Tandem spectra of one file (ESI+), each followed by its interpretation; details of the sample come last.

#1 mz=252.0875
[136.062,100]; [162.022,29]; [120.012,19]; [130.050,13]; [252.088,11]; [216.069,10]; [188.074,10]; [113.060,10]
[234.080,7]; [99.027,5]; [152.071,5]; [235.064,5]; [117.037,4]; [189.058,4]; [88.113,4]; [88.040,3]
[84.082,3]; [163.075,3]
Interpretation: Small ions: 136.062 C5H6N5+, 130.050 C5H8NO3+, 113.060 C6H9O2+. Commonly read as 136.062 (protonated adenine), though other structures fit. Formula candidates: C13H10N5O+ 0.10. tR 39 s.

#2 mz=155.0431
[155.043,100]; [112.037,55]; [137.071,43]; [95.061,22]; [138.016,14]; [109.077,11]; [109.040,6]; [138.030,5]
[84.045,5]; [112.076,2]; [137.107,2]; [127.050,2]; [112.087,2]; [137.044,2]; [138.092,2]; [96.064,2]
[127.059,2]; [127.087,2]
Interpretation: Ion C4H8N2NaO3+, likely [M+Na]+ of C4H8N2O3; structure open. tR 24 s.

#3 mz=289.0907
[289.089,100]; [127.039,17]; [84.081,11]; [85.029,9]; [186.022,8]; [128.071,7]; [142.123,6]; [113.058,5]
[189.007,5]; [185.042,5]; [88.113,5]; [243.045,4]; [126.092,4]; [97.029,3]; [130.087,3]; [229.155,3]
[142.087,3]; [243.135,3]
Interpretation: Precursor loses C6H10O5 to 127.039, C6H8O6 to 113.058. Small ions: 142.087 C7H12NO2+, 130.087 C6H12NO2+, 128.071 C6H10NO2+, 126.092 C7H12NO+, 97.029 C5H5O2+, 88.113 C5H14N+, 85.029 C4H5O2+, 84.081 C5H10N+. Commonly read as 84.081 (lysine or pipecolate immonium), though other structures fit. tR 38 s.

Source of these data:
Sample origin: Mus musculus
Acquired on: Q Exactive
Study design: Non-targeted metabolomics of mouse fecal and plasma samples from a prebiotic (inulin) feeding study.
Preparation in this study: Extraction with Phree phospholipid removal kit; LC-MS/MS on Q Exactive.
Extract: Phree phospholipid removal kit
Treatment: inulin prebiotic
Title: Plasma and Fecal Samples
Accession: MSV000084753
